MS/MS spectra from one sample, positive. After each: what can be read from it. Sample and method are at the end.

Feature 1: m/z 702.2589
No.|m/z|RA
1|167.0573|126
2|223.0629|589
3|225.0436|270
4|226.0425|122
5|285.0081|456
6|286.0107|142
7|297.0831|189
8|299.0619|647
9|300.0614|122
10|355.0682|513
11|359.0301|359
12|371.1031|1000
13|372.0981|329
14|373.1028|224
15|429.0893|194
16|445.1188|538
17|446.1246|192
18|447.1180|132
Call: Likely siloxane background ion. RT 15.5 min.

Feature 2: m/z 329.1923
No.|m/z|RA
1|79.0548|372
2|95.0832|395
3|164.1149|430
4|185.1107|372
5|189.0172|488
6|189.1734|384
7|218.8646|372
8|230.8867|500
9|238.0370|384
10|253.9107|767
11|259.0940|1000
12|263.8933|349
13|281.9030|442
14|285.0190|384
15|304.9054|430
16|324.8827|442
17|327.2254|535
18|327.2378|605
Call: Low-mass fragments fit 79.0548 C6H7+. No confident formula. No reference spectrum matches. RT 14.9 min.

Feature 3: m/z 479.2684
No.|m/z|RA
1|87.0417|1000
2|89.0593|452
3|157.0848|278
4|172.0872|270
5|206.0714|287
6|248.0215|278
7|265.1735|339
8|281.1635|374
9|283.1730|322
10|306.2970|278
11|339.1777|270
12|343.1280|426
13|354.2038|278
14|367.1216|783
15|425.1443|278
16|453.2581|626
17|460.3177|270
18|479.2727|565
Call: Low-mass fragments fit 89.0593 C4H9O2+. No confident formula. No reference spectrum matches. RT 15.6 min.

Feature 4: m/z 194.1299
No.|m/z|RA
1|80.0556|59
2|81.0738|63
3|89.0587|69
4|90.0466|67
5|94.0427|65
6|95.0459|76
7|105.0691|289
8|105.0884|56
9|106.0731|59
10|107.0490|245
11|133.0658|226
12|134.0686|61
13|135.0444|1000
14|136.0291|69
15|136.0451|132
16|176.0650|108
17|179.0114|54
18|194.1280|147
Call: Best ion formula, uncertain: C10H16N3O+. This spectrum alone may not be enough to confirm it. Much of the strong signal is not assigned to this ion. RT 16.0 min.

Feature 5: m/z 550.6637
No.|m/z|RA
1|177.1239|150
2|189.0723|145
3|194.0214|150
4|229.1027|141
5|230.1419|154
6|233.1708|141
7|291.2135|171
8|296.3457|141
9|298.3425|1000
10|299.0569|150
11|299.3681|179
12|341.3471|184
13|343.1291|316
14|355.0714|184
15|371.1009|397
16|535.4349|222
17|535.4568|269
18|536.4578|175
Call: Likely siloxane background ion. This scan alone may not settle the call. RT 15.7 min.

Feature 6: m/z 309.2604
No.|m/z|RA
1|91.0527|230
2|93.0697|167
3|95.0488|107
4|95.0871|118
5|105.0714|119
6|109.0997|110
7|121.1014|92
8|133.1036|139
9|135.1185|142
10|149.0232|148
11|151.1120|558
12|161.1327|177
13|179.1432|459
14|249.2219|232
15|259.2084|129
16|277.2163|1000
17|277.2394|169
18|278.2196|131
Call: Low-mass fragments fit 135.1185 C10H15+, 95.0871 C7H11+. No confident formula. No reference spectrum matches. RT 15.0 min.

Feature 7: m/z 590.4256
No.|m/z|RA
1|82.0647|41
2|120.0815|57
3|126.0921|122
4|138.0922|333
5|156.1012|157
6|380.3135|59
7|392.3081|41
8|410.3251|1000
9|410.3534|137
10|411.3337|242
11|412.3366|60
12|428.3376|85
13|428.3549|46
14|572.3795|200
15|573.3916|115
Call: Neutral losses: NH3 to 573.3916, C6H12O6 to 410.3534. Ranked ion formulas (unconfirmed): C31H61NO7P+ (100% of fragment height). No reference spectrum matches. RT 15.8 min.

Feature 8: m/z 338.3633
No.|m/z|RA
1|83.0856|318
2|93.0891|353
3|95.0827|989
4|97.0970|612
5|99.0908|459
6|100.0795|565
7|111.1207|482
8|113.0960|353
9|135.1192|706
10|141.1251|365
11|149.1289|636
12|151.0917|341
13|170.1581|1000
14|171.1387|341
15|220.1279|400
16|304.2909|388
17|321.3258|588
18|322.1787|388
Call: Low-mass fragments fit 99.0908 C5H11N2+, 83.0856 C6H11+. No confident formula. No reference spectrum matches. RT 15.7 min.

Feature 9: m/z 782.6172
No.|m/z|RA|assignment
1|184.0732|1000|C5H15NO4P+
2|184.1023|54|
3|208.0004|43|C5H7NO6P+
4|599.5042|65|C39H67O4+ (loss of C6H18NO3P)
Call: Best ion formula, uncertain: C45H85NO7P+. RT 14.8 min.

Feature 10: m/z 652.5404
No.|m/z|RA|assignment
1|89.0604|41|
2|309.2777|1000|C20H37O2+
3|309.3255|48|
4|310.2834|243|
5|635.4717|123|
6|636.4760|64|
Call: Best ion formula, uncertain: C35H74NO9+. RT 15.9 min.

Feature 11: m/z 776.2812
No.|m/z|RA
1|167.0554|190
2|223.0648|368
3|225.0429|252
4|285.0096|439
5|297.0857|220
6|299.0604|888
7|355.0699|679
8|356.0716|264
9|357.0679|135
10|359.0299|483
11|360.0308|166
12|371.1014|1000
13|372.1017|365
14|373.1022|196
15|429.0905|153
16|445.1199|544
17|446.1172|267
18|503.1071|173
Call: Likely siloxane background ion. RT 16.0 min.

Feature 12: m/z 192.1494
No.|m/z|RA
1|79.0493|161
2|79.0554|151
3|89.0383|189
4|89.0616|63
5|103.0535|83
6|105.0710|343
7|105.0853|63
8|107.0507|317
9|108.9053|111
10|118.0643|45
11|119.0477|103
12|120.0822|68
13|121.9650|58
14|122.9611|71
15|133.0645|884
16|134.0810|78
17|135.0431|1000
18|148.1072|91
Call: Low-mass fragments fit 79.0554 C6H7+. No confident formula. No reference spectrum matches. RT 15.1 min.

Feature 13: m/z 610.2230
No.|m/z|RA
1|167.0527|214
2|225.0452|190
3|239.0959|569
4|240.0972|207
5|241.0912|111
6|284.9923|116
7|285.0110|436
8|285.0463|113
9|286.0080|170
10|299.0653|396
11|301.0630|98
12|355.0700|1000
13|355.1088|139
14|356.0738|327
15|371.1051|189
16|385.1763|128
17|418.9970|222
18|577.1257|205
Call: Likely siloxane background ion. RT 15.8 min.

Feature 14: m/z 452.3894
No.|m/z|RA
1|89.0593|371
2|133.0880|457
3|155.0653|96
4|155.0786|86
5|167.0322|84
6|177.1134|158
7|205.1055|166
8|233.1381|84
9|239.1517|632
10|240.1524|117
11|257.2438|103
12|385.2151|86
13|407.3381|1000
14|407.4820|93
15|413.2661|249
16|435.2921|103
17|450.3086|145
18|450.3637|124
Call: Low-mass fragments fit 89.0593 C4H9O2+. No confident formula. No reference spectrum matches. RT 15.3 min.

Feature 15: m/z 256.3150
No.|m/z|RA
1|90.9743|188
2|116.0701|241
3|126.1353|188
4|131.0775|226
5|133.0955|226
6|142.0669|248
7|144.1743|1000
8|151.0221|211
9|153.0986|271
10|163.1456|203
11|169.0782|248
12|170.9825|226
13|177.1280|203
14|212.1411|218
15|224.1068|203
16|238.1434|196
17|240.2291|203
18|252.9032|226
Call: No confident formula. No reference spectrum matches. RT 16.2 min.

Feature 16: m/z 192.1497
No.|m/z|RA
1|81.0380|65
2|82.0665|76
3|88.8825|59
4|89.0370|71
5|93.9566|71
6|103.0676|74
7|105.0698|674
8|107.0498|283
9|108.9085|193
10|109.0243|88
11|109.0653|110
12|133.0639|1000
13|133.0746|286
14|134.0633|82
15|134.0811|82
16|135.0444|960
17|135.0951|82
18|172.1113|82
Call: Neutral losses: C3H9N to 133.0746. Low-mass fragments fit 82.0665 C5H8N+. No confident formula. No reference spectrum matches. RT 16.2 min.

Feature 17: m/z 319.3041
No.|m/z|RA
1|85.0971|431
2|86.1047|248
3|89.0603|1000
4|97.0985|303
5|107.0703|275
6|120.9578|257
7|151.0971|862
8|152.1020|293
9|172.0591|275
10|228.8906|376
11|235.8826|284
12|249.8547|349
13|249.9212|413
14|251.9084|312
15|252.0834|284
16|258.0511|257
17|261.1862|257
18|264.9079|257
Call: Low-mass fragments fit 89.0603 C4H9O2+. No confident formula. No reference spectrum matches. RT 14.9 min.

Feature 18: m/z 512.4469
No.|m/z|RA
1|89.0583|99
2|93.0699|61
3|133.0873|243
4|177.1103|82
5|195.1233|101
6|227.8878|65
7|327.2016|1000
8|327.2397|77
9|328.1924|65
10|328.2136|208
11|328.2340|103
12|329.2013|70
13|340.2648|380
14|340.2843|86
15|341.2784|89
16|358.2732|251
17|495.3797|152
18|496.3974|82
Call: Best ion formula, uncertain: C34H58NO2+. This scan alone may not settle the call. Much of the strong signal is not assigned to this ion. RT 14.8 min.

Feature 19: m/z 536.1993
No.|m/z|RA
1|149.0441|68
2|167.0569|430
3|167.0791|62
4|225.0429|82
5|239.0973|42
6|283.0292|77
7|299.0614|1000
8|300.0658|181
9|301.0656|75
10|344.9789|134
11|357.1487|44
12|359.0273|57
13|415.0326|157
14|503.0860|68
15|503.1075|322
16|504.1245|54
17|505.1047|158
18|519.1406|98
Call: Likely siloxane background ion. RT 16.1 min.

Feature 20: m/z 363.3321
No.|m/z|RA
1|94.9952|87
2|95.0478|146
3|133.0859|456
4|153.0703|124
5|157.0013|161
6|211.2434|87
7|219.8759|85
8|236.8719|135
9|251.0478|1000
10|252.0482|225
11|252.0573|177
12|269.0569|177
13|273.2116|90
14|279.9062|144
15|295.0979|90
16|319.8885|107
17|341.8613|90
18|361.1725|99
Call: No confident formula. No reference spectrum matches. RT 14.9 min.

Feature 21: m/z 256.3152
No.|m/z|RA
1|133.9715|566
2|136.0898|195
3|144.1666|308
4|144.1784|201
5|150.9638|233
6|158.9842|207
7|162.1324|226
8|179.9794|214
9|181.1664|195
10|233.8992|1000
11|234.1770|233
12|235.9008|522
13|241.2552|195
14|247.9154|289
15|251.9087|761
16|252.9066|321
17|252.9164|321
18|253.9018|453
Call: No confident formula. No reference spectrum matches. RT 14.7 min.

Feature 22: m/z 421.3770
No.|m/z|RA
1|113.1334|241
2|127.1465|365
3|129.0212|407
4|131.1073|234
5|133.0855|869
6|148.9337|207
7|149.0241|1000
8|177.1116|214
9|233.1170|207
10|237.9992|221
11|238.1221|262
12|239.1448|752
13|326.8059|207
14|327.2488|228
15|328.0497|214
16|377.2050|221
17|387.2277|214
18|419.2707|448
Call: Low-mass fragments fit 127.1465 C9H19+, 113.1334 C8H17+. No confident formula. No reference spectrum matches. RT 15.2 min.

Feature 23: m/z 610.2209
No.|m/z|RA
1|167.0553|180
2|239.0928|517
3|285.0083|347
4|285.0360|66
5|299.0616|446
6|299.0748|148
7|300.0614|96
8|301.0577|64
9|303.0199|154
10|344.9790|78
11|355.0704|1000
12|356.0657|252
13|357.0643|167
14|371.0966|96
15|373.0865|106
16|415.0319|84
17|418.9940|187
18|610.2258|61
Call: Likely siloxane background ion. RT 15.3 min.

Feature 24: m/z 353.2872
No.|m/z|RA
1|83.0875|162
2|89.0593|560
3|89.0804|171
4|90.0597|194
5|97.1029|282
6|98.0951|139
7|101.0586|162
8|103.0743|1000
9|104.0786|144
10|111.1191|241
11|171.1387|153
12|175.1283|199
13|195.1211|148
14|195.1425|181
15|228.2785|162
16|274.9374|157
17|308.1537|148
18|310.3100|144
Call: Low-mass fragments fit 98.0951 C6H12N+, 97.1029 C7H13+, 89.0593 C4H9O2+, 83.0875 C6H11+. No confident formula. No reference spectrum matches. RT 15.3 min.

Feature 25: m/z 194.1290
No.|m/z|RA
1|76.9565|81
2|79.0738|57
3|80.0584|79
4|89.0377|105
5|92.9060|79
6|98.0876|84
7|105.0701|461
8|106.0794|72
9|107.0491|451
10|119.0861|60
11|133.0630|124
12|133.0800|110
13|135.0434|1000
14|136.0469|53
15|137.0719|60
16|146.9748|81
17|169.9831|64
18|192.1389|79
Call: Low-mass fragments fit 119.0861 C9H11+. Ranked ion formulas (unconfirmed): C10H16N3O+ (57% of fragment height). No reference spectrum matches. RT 15.2 min.
